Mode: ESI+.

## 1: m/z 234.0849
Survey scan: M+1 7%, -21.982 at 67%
60.045 11 C2H6NO+
70.066 24 C4H8N+
72.081 6 C4H10N+
74.061 6 C3H8NO+
82.053 6
84.045 8 C4H6NO+
84.081 6 C5H10N+
86.061 6 C4H8NO+
86.097 11 C5H12N+
91.055 20 C7H7+
93.070 5 C7H9+
103.055 7 C8H7+
105.070 5 C8H9+
107.050 34 C7H7O+
108.056 11 C5H6N3+
110.072 55 C5H8N3+
111.056 6 C5H7N2O+
113.035 5 C4H5N2O2+
120.081 100 C8H10N+
121.065 6 C8H9O+
130.065 5
136.076 23 C8H10NO+ (loss of CH3N2NaO2)
144.081 15
160.076 5
162.092 10
162.102 7
165.070 6
166.061 5 C7H8N3O2+ (loss of C2H5NaO)
-> Likely formula C9H13N3O3 ([M+Na]+, ion C9H13N3NaO3+). Another ion of the same compound would help confirm this. (p = 0.78). RT = 1.2 min Collision energy 55.

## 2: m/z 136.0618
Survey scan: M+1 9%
55.030 1
67.030 1
82.041 1 C3H4N3+ (loss of C2H2N2)
91.055 7
92.025 1 C4H2N3+ (loss of CH4N2)
92.058 1
94.041 7 C4H4N3+ (loss of CH2N2)
95.061 1
107.050 1
109.011 1
109.051 1 C4H5N4+ (loss of HCN)
109.076 1
110.035 7
112.051 2
118.066 1
119.036 20 C5H3N4+ (loss of NH3)
120.039 1
136.062 100 C5H6N5+ precursor
-> The ion is C5H6N5+. Class: Imidazopyrimidines. This scan alone may not settle the call. (p = 0.98). RT = 1.2 min Collision energy 55.

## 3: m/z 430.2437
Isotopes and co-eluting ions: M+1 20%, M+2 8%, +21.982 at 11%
55.019 9 C3H3O+
57.071 2
58.066 2
67.055 6 C5H7+
70.066 6 C4H8N+
79.055 3
81.071 50 C6H9+
84.081 42 C5H10N+
86.097 3
87.045 14 C4H7O2+
95.086 10 C7H11+
99.045 91 C5H7O2+
101.024 2
102.092 39 C5H12NO+
115.039 66 C5H7O3+
116.043 3
123.117 31 C9H15+
128.107 3
145.050 3
159.065 100 C7H11O4+
159.998 7
160.069 4
176.013 4
179.086 2
216.123 47 C10H18NO4+
242.139 4
273.031 2
304.876 4
-> [M+H]+ of C21H35NO8; a weak lead is COC(=O)CCC(=O)OCCN1C(C)(C)CC(OC(=O)CCC(=O)OC)CC1(C)C or something close to it. (p = 0.52). RT = 1.2 min Collision energy 55.
Possible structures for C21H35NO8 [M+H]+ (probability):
  COC(=O)CCC(=O)OCCN1C(C)(C)CC(OC(=O)CCC(=O)OC)CC1(C)C (44%)
  none of these (56%)

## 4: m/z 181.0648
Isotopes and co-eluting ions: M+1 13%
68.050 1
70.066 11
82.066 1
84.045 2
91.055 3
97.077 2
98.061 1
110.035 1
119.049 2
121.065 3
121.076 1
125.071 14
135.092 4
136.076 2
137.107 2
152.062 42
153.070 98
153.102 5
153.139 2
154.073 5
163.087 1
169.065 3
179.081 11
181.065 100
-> Neutral losses: CO to 153.070. Small ions: 70.066 C4H8N+. RT = 1.2 min Collision energy 55.

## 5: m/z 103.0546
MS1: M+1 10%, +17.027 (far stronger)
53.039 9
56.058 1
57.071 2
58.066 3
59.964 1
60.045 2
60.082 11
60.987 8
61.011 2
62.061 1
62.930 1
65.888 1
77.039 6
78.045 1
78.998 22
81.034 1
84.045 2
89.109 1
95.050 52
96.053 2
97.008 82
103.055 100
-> Ion formula probably C8H7+. This spectrum alone may not be enough to confirm it. Some main peaks are unassigned, so the spectrum may be mixed. RT = 1.2 min Collision energy 55.

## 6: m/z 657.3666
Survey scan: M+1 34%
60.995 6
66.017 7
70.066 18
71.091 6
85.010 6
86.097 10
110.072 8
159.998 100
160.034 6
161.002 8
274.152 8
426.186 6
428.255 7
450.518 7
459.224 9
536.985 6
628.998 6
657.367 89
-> Small ions: 110.072 C5H8N3+, 86.097 C5H12N+, 70.066 C4H8N+. RT = 1.2 min Collision energy 55.

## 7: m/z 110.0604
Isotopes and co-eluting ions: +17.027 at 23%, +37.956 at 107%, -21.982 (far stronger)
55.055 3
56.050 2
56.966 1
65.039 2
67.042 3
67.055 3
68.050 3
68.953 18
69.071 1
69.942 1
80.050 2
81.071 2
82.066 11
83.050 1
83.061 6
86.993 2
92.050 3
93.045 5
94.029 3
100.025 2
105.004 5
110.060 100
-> Likely formula C6H7NO ([M+H]+, ion C6H8NO+). RT = 1.2 min Collision energy 55.

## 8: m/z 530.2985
70.066 100 C4H8N+
71.069 3
72.081 1
86.097 2
120.081 12 C8H10N+
127.087 30 C6H11N2O+
128.090 1
155.082 8 C7H11N2O2+
159.998 73
161.002 15
162.003 2
176.014 4
183.150 1
203.024 4
217.134 2
229.155 6 C11H21N2O3+
241.040 5
255.020 3
256.145 1
273.030 4
274.034 1
295.012 3
296.015 1
296.031 1
305.071 1
392.028 2
393.031 3
393.210 6
-> [M+H]+ of C27H39N5O6; a weak lead is CCC(C)C(NC(=O)C1CCCN1C(=O)C(Cc1ccccc1)NC(=O)C1CCCN1C(=O)CN)C(=O)O or something close to it. Class: Polypeptides. This scan alone may not settle the call. (p = 0.51) The spectrum may be mixed. RT = 1.3 min Collision energy 55.
Possible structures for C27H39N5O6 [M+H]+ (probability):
  CC(C)CC(NC(=O)C1CCCN1C(=O)C(Cc1ccccc1)NC(=O)C1CCCN1C(=O)CN)C(=O)O (23%)
  CCC(C)C(NC(=O)C1CCCN1C(=O)C(Cc1ccccc1)NC(=O)C1CCCN1C(=O)CN)C(=O)O (19%)
  none of these (58%)

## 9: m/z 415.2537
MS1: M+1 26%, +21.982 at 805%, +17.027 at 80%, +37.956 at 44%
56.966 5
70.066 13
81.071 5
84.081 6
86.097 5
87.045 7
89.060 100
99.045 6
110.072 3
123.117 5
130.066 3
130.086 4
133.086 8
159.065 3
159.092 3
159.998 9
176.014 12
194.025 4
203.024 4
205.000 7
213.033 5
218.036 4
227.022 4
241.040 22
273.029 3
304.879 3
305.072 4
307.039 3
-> Small ions: 133.086 C6H13O3+, 123.117 C9H15+, 99.045 C5H7O2+, 89.060 C4H9O2+, 87.045 C4H7O2+, 84.081 C5H10N+, 81.071 C6H9+, 70.066 C4H8N+. RT = 1.3 min Collision energy 55.

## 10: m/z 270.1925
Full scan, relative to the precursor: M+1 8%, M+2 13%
56.966 9
70.066 12 C4H8N+
84.081 6 C5H10N+
85.040 5 C3H5N2O+
86.097 17 C5H12N+
98.061 57 C5H8NO+
110.060 9 C6H8NO+
113.108 9 C6H13N2+
136.062 67 C5H6N5+
137.065 9
138.128 16 C9H16N+
141.102 14 C7H13N2O+
147.033 7
160.055 9
165.139 4
166.123 19 C10H16NO+
173.012 5
176.014 12
182.165 4 C10H20N3+ (loss of C2H4N2O2)
183.149 100 C10H19N2O+ (loss of C2H5N3O)
184.153 4
191.024 8
201.081 4
211.144 99 C11H19N2O2+ (loss of CH5N3)
212.148 4
217.041 6
247.087 4
270.193 4 C12H24N5O2+ precursor
-> [M+H]+ of C12H23N5O2; a weak lead is cyclo(L-Leu-Arg), CC(C)CC1NC(=O)C(CCCNC(=N)N)NC1=O or something close to it. Class: Carboxylic acids and derivatives. (p = 0.52). RT = 1.3 min Collision energy 55.
Possible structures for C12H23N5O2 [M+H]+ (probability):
  cyclo(L-Leu-Arg), CC(C)CC1NC(=O)C(CCCNC(=N)N)NC1=O (44%)
  CCC(C)C1NC(=O)C(CCCNC(=N)N)NC1=O (in silico) (7%)
  none of these (49%)

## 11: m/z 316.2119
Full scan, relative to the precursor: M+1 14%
57.071 8 C4H9+
58.066 6 C3H8N+
62.061 4 C2H8NO+
67.055 4 C5H7+
70.066 6 C4H8N+
72.082 4
79.055 2
81.071 23 C6H9+
84.081 28 C5H10N+
85.065 12 C5H9O+
86.097 5 C5H12N+
87.045 4
95.086 3
99.045 25 C5H7O2+
102.092 100 C5H12NO+
103.095 2
115.039 26 C5H7O3+
123.117 19 C9H15+
126.055 3
128.107 5 C7H14NO+
130.065 6 C9H8N+
144.081 2
145.050 4
159.065 33 C7H11O4+
165.007 4
176.014 6
216.123 25 C10H18NO4+
304.878 4
-> Tentatively COC(=O)CCC(=O)OCCN1C(C)(C)CC(O)CC1(C)C (C16H29NO5, [M+H]+). (p = 0.53). RT = 1.3 min Collision energy 55.
Possible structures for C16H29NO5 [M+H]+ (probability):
  COC(=O)CCC(=O)OCCN1C(C)(C)CC(O)CC1(C)C (53%)
  CC1(C)CC(O)CC(C)(C)N1CCOC(=O)CCCC(=O)O (in silico) (4%)
  none of these (43%)

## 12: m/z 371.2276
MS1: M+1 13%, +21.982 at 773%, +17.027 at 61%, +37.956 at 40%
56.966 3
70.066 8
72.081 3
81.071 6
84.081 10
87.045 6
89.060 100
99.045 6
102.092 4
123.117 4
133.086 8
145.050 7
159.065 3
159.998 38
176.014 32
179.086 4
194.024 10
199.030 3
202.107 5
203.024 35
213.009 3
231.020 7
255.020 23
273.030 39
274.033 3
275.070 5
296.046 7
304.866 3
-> Tentatively Octaethylene glycol, OCCOCCOCCOCCOCCOCCOCCOCCO (C16H34O9, [M+H]+). Some main peaks are unassigned, so the spectrum may be mixed. RT = 1.3 min Collision energy 55.

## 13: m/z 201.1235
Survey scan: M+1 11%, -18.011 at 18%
56.050 7 C3H6N+
58.066 6 C3H8N+
60.045 54 C2H6NO+
69.071 5 C5H9+
70.066 15 C4H8N+
71.069 7
72.045 10 C3H6NO+
72.082 13 C4H10N+
84.045 7 C4H6NO+
85.040 11 C3H5N2O+
86.061 6 C4H8NO+
86.097 100 C5H12N+
87.056 7 C3H7N2O+
97.008 21
102.092 6 C5H12NO+ (loss of C4H5NO2)
114.092 12 C6H12NO+ (loss of C3H5NO2)
126.091 8 C7H12NO+ (loss of C2H5NO2)
127.123 6 C7H15N2+ (loss of C2H2O3)
128.107 18 C7H14NO+ (loss of C2H3NO2)
141.102 6 C7H13N2O+ (loss of C2H4O2)
153.102 13 C8H13N2O+ (loss of CH4O2)
154.106 6
155.118 10 C8H15N2O+ (loss of CH2O2)
155.900 10
156.138 5
173.129 7 C8H17N2O2+ (loss of CO)
178.009 6
196.020 8
-> Likely formula C9H16N2O3 ([M+H]+, ion C9H17N2O3+). This scan alone may not settle the call. (p = 0.77). RT = 1.3 min Collision energy 55.

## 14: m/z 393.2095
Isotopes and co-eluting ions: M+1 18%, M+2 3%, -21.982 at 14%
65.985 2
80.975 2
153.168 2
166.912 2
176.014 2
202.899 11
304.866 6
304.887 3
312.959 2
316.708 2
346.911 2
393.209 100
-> Ion formula probably C16H34NaO9+. Another ion of the same compound would help confirm this. RT = 1.3 min Collision energy 55.

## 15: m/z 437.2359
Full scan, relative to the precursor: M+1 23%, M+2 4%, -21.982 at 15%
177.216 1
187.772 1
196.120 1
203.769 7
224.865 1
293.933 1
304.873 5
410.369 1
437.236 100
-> Ion formula probably C18H38NaO10+. Another ion of the same compound would help confirm this. RT = 1.3 min Collision energy 55.

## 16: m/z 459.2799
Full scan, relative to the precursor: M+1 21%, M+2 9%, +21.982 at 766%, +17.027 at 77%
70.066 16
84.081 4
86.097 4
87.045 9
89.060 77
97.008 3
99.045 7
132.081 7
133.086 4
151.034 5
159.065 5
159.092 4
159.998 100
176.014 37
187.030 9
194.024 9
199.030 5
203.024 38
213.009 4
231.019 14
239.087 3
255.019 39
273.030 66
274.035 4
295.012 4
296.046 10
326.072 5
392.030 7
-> Small ions: 132.081 C9H10N+, 99.045 C5H7O2+, 89.060 C4H9O2+, 87.045 C4H7O2+. RT = 1.3 min Collision energy 55.

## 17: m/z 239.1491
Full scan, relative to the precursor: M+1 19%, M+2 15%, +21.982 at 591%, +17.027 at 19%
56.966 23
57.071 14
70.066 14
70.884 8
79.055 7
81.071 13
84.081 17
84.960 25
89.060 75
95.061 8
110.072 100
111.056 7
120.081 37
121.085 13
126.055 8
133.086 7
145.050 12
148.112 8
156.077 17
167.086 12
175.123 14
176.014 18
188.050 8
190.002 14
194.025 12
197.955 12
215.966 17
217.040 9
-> Small ions: 156.077 C6H10N3O2+, 133.086 C6H13O3+, 126.055 C6H8NO2+, 120.081 C8H10N+, 111.056 C5H7N2O+, 110.072 C5H8N3+, 95.061 C5H7N2+, 89.060 C4H9O2+, 84.081 C5H10N+, 70.066 C4H8N+. RT = 1.3 min Collision energy 55.

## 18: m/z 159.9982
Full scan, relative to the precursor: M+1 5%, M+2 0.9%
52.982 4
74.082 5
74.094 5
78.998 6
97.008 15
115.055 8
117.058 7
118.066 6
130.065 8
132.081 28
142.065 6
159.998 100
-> Not annotated. RT = 1.3 min Collision energy 55.

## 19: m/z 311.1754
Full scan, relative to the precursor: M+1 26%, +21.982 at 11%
72.081 11 C4H10N+
178.078 33 C14H10+•
179.086 100 C14H11+
180.089 7
-> [M+H]+ of C19H22N2O2; a weak lead is NCCCCNC(=O)OCC1c2ccccc2-c2ccccc21 or something close to it. Class: Fluorenes. (p = 0.52). RT = 1.3 min Collision energy 55.
Possible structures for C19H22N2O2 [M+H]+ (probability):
  NCCCCNC(=O)OCC1c2ccccc2-c2ccccc21 (46%)
  none of these (54%)

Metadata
Sample origin: Bacteroides thetaiotaomicron
Instrument: Thermo Q-Exactive HF
Preparation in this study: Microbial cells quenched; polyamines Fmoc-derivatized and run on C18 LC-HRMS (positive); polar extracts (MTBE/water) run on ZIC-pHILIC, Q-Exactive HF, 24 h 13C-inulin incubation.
Method: Fmoc-derivatization-LC-HRMS
Strain: ATCC 29148
Time: 24 h
Treatment: 13C-labelled inulin tracer
Material: microbial cells
Project: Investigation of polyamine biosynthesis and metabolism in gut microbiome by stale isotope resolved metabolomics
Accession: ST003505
